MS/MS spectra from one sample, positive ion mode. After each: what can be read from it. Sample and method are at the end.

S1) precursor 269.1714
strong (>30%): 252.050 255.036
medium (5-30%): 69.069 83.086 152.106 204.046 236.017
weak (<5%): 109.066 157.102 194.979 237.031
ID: Fragments with one fitting formula: 83.086 C6H11+, 69.069 C5H9+.

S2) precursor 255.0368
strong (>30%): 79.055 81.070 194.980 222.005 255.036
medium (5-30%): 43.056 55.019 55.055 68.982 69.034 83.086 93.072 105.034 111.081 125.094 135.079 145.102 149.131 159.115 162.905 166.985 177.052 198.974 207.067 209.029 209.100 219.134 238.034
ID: Losses from the precursor: C4H8 to 198.974.

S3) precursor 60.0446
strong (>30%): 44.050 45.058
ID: Ion formula C2H6NO+; adduct and structure open.

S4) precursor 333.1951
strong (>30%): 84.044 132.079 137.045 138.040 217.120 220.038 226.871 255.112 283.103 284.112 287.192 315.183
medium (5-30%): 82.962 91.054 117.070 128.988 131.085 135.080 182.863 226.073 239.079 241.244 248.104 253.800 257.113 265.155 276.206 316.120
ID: Losses from the precursor: H2O to 315.183. Fragments with one fitting formula: 131.085 C10H11+, 117.070 C9H9+, 91.054 C7H7+.

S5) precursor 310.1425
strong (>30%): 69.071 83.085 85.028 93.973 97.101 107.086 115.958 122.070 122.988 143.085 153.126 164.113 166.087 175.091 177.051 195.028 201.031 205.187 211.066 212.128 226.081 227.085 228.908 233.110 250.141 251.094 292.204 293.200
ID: Fragments with one fitting formula: 143.085 C11H11+, 107.086 C8H11+, 97.101 C7H13+, 85.028 C4H5O2+, 83.085 C6H11+.

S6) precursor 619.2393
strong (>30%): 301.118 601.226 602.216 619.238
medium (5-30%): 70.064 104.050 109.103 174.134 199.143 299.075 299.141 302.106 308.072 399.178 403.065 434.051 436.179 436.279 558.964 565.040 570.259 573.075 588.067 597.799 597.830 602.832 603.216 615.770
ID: Losses from the precursor: H2O to 601.226. Formula candidates: C32H35N4O9+, score 0.73. The first would be C32H34N4O9 as [M+H]+. If C32H35N4O9+: fragment formulas: 602.216 C32H32N3O9+, 601.226 C32H33N4O8+, 436.179 C31H22N3+, 434.051 C22H12NO9+, 301.118 C16H17N2O4+, 299.075 C13H15O8+, 199.143 C10H19N2O2+, 104.050 C7H6N+.

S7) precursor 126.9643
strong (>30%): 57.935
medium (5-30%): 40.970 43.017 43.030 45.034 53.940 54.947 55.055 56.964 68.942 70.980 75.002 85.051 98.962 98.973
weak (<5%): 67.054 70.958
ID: Likely inorganic or metal-containing ion.

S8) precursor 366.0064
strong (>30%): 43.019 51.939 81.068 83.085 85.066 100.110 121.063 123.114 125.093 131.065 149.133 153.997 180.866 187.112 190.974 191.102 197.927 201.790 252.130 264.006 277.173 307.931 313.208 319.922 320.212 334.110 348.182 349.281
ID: Fragments with one fitting formula: 149.133 C11H17+, 85.066 C5H9O+, 83.085 C6H11+, 43.019 C2H3O+.

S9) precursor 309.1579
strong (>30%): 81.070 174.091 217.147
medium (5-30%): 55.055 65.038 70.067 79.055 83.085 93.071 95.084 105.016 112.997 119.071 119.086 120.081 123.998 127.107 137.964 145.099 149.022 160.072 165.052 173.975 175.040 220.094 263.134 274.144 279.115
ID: Fragments with one fitting formula: 120.081 C8H10N+, 119.086 C9H11+, 83.085 C6H11+, 81.070 C6H9+, 79.055 C6H7+, 65.038 C5H5+, 55.055 C4H7+.

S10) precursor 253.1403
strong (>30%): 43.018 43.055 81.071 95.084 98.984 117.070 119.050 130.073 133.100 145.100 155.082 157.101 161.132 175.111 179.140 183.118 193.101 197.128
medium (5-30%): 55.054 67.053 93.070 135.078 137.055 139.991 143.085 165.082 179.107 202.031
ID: Losses from the precursor: C2H2O3 to 179.140. Fragments with one fitting formula: 55.054 C4H7+, 43.055 C3H7+, 43.018 C2H3O+.

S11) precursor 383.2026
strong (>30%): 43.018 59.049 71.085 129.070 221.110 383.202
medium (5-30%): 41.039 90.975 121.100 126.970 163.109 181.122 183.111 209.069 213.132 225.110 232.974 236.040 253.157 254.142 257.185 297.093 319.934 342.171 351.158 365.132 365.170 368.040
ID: Fragments with one fitting formula: 129.070 C10H9+, 71.085 C5H11+, 59.049 C3H7O+, 43.018 C2H3O+, 41.039 C3H5+.

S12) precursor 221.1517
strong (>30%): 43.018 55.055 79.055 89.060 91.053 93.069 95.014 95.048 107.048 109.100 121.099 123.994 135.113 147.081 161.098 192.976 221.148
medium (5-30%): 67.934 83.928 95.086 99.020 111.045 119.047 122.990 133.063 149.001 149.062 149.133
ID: Tentative composition C12H22NaO2+.
Annotated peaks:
  43.018: C2H3O+
  55.055: C4H7+
  79.055: C6H7+
  91.053: C7H7+
  93.069: C7H9+
  95.048: C4H8NaO+
  95.086: C7H11+
  109.100: C8H13+
  119.047: C6H8NaO+
  133.063: C7H10NaO+ (loss of C5H12O)
  149.133: C11H17+ (loss of CH5NaO2)

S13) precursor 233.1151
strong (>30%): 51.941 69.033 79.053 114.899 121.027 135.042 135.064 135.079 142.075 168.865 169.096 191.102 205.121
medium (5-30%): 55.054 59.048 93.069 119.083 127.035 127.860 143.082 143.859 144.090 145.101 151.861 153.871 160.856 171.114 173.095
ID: Tentative composition C12H18NaO3+.
Ranked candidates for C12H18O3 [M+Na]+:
  Jasmonic acid, CCC=CCC1C(=O)CCC1CC(=O)O 9%
  Dihydro-3-(2-octenyl)-2,5-furandione, CCCCCC=CCC1CC(=O)OC1=O 5%
  not listed 86%
Annotated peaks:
  55.054: C4H7+
  59.048: C3H7O+
  69.033: C4H5O+
  79.053: C6H7+
  93.069: C7H9+
  121.027: C5H6NaO2+
  127.035: C4H8NaO3+
  135.042: C6H8NaO2+ (loss of C6H10O)
  135.079: C7H12NaO+ (loss of C5H6O2)
  145.101: C11H13+ (loss of CH5NaO3)
  173.095: C12H13O+ (loss of H5NaO2)
  205.121: C11H18NaO2+ (loss of CO)

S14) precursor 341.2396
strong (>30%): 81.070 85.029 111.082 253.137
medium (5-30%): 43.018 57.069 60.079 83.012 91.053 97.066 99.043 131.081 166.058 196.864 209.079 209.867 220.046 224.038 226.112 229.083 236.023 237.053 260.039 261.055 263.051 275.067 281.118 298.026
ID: Fragments with one fitting formula: 131.081 C5H11N2O2+, 85.029 C4H5O2+, 81.070 C6H9+, 57.069 C4H9+, 43.018 C2H3O+.

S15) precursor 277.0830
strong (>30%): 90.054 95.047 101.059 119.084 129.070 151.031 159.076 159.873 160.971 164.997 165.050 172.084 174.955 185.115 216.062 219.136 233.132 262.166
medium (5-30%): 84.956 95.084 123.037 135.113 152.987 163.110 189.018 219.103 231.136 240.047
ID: Fragments with one fitting formula: 159.076 C6H11N2O3+, 129.070 C10H9+, 90.054 C3H8NO2+.

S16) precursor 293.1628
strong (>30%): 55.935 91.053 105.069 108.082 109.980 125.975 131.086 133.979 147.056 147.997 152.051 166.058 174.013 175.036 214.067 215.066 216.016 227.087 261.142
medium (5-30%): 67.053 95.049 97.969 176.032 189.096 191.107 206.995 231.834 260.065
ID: Fragments with one fitting formula: 131.086 C10H11+, 108.082 C7H10N+, 105.069 C8H9+.

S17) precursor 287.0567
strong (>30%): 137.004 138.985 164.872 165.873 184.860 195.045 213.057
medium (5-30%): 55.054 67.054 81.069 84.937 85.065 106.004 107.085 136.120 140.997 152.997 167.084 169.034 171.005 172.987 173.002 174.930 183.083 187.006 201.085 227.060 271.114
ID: Losses from the precursor: C2H2O3 to 213.057. Fragments with one fitting formula: 85.065 C5H9O+, 67.054 C5H7+, 55.054 C4H7+.

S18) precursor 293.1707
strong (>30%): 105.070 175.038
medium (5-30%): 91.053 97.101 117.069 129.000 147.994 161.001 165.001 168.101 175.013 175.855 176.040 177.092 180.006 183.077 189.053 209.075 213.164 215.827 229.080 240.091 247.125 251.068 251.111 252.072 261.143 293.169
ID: Fragments with one fitting formula: 97.101 C7H13+.

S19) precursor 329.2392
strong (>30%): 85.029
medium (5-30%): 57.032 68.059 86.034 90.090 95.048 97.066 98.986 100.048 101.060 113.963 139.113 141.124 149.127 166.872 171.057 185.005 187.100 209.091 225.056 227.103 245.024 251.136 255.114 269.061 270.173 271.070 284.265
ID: Fragments with one fitting formula: 149.127 C6H17N2O2+, 97.066 C6H9O+, 85.029 C4H5O2+.

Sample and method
Sample origin: Homo sapiens
Acquired on: 6545 Q-TOF LC/MS
Project: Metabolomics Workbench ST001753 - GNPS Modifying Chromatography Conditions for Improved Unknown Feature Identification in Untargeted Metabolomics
